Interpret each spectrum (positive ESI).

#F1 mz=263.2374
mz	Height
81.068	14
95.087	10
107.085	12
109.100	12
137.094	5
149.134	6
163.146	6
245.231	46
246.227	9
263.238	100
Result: Small ions: 107.085 C8H11+. Eluted at 5.9 min.

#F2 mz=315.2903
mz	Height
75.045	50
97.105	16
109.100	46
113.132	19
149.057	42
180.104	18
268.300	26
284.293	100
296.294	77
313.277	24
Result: Small ions: 113.132 C8H17+, 75.045 C3H7O2+. Eluted at 6.0 min.

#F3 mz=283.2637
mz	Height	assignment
81.070	44	C6H9+
97.100	34	C7H13+
111.080	34	C7H11O+
135.116	42	C10H15+
139.111	36	C9H15O+
153.127	36	C10H17O+
163.148	33
177.163	33
247.241	100	C18H31+ loss of 2 H2O
265.253	98	C18H33O+ loss of H2O
Result: C18H35O2+; most likely C18H34O2 as [M+H]+. No structure assigned. Likely class: Fatty Acyls. Eluted at 6.3 min.

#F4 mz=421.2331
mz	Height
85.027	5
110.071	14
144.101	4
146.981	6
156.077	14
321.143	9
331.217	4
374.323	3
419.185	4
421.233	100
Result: Tentatively Tri(butoxyethyl)phosphate, CCCCOCCOP(=O)(OCCOCCCC)OCCOCCCC (C18H39O7P, [M+Na]+). Eluted at 5.9 min.

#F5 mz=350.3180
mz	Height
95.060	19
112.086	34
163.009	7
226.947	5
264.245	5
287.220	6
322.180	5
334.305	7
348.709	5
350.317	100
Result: Ion formula C21H40N3O+; adduct and structure open. This scan alone may not settle the call. Eluted at 5.7 min.

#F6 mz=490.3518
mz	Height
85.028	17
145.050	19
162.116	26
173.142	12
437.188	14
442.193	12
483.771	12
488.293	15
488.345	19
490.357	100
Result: Small ions: 85.028 C4H5O2+. Eluted at 5.6 min.

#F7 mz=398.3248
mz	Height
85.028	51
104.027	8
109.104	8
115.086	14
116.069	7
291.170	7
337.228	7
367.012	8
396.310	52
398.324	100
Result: Best ion formula, uncertain: C23H44NO4+. This scan alone may not settle the call. Eluted at 5.8 min.

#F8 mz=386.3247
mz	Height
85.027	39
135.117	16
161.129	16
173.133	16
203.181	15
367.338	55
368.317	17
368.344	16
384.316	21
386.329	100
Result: Small ions: 173.133 C13H17+, 135.117 C10H15+. Eluted at 5.8 min.

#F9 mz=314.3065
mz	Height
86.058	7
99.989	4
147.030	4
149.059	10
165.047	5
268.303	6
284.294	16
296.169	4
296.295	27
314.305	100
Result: Best ion formula, uncertain: C19H40NO2+. Eluted at 5.9 min.

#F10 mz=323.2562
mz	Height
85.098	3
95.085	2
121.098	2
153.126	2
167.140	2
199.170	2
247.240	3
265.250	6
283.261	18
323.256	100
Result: Best ion formula, uncertain: C18H36NaO3+. Eluted at 6.3 min.

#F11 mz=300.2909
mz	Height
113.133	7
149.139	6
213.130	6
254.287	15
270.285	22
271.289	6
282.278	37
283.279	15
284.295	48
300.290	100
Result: Ion formula C18H38NO2+; adduct and structure open. Eluted at 5.8 min.

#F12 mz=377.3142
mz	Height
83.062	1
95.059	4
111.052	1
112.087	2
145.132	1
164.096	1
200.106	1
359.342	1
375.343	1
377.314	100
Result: Ion formula C21H42N2NaO2+; adduct and structure open. Another ion of the same compound would help confirm this. Eluted at 6.1 min.

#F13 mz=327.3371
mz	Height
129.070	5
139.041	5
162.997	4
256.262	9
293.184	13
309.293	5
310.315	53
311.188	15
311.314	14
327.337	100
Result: C20H43N2O+; most likely C20H42N2O as [M+H]+. No structure assigned. Eluted at 5.7 min.

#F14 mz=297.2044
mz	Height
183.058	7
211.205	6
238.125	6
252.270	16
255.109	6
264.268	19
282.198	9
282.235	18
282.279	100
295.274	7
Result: Ion formula C15H30NaO4+; adduct and structure open. Another ion of the same compound would help confirm this. Much of the strong signal is not assigned to this ion. Eluted at 5.6 min.

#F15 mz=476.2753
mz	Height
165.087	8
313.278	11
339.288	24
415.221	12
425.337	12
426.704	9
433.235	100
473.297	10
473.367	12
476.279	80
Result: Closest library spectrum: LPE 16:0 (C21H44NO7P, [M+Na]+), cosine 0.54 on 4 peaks; too weak to name it. Eluted at 5.9 min.

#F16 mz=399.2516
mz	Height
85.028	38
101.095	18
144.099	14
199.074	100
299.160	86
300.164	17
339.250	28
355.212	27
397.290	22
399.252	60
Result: Best ion formula, uncertain: C18H40O7P+. Eluted at 5.9 min.

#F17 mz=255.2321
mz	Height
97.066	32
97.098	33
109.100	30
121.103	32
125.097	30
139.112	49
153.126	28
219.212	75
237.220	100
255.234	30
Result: Ion formula C16H31O2+; adduct and structure open. This scan alone may not settle the call. Eluted at 5.6 min.

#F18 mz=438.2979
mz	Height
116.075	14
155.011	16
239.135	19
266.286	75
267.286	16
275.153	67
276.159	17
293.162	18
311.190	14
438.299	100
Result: Best ion formula, uncertain: C23H45KNO4+. Another ion of the same compound would help confirm this. Eluted at 6.1 min.

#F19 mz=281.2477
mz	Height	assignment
83.085	61	C6H11+
95.085	34	C7H11+
97.101	69	C7H13+
149.133	33	C11H17+
151.111	29	C10H15O+
165.126	37	C11H17O+
175.148	37
189.164	28
245.225	59
263.237	100	C18H31O+ loss of H2O
Result: C18H33O2+; most likely C18H32O2 as [M+H]+. No structure assigned. Likely class: Fatty Acyls. Eluted at 5.9 min.

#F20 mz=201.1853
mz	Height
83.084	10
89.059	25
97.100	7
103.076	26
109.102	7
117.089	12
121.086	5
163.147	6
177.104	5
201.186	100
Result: Ion formula C12H25O2+; adduct and structure open. This scan alone may not settle the call. Eluted at 6.1 min.

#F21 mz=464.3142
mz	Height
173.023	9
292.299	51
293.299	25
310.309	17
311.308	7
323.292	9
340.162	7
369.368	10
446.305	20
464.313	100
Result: A weak lead: LPE O-18:2, C23H46NO6P, [M+H]+. Eluted at 6.3 min.

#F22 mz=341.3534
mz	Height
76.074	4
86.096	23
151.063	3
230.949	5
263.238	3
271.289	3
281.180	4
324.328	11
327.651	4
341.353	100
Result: Ion formula C21H45N2O+; adduct and structure open. Eluted at 5.8 min.

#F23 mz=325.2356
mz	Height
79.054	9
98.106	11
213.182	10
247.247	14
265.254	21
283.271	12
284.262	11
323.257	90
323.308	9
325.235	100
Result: Ion formula C17H34NaO4+; adduct and structure open. Another ion of the same compound would help confirm this. Much of the strong signal is not assigned to this ion. Eluted at 6.3 min.

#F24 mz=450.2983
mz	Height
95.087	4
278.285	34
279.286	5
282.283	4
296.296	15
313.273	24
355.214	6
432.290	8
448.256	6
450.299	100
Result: Best ion formula, uncertain: C22H45NO6P+. Eluted at 6.0 min.

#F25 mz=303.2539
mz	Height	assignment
81.069	11	C6H9+
85.101	25	C6H13+
95.084	31
111.116	11	C8H15+
129.126	10
211.206	85	C14H27O+ loss of C3H8O3
212.212	15
246.159	9
285.191	7
285.243	100	C17H33O3+ loss of H2O
Result: A weak lead: MG 14:0, C17H34O4, [M+H]+. This scan alone may not settle the call. Eluted at 6.3 min.

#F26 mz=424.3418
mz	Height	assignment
85.027	32	C4H5O2+
156.077	3
202.988	3
255.275	3
256.166	3
321.304	4
335.122	3
385.652	3
422.325	13
424.343	100	C25H46NO4+ (precursor)
Result: Ion formula C25H46NO4+; adduct and structure open. This scan alone may not settle the call. Eluted at 5.9 min.

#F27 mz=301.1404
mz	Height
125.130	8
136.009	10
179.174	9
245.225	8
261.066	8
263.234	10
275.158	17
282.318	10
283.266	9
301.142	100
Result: Best ion formula, uncertain: C16H22NaO4+. This scan alone may not settle the call. Eluted at 6.1 min.

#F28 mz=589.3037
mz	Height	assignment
180.102	78	C10H14NO2+
181.112	11
197.104	9	C8H13N4O2+
273.161	14
299.140	100	C20H17N3+•
300.142	11
301.155	89	C17H21N2O3+
302.163	10	C17H22N2O3+•
303.169	26	C17H23N2O3+
466.221	11	C27H32NO6+
Result: C33H41N4O6+; most likely C33H40N4O6 as [M+H]+. No structure assigned. Likely class: Tetrapyrroles and derivatives. This scan alone may not settle the call. Eluted at 5.9 min.
Possible structures for C33H40N4O6 [M+H]+ (probability): C=CC1=C(C)C(Cc2[nH]c(Cc3[nH]c(CC4NC(=O)C(C)=C4C=C)c(C)c3CCC(=O)O)c(CCC(=O)O)c2C)NC1=O 17%; other 83%

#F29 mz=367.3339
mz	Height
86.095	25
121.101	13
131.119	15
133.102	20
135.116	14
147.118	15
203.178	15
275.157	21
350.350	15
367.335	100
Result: Small ions: 135.116 C10H15+, 121.101 C9H13+. Eluted at 6.2 min.

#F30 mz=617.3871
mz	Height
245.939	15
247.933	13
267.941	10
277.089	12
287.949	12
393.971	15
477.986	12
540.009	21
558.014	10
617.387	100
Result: Best ion formula, uncertain: C30H58NaO11+. The call may need more than this one scan. Eluted at 5.8 min.

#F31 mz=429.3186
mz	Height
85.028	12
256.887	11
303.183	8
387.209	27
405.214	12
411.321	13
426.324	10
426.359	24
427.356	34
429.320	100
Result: Small ions: 85.028 C4H5O2+. Eluted at 6.2 min.

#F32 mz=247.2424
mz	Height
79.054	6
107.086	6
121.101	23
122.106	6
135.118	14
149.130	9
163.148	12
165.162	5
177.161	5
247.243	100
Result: Small ions: 163.148 C12H19+, 121.101 C9H13+, 107.086 C8H11+, 79.054 C6H7+. Eluted at 6.3 min.

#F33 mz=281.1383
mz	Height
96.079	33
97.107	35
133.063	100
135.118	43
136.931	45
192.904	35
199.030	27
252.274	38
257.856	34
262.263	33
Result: Best ion formula, uncertain: C15H21O5+. This scan alone may not settle the call. Much of the strong signal is not assigned to this ion. Eluted at 5.5 min.

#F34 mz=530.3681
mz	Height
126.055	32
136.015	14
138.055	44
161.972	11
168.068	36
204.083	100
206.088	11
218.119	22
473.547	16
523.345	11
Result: Best ion formula, uncertain: C28H52NO8+. Much of the strong signal is not assigned to this ion. Eluted at 6.2 min.

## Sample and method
Species: Homo sapiens
Acquired on: impact
Clinical group: healthy
Extract: ethanol-water (9:1)
Time: day 0
Method: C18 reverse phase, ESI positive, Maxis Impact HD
Material: feces
Title: Malawi Legume Study
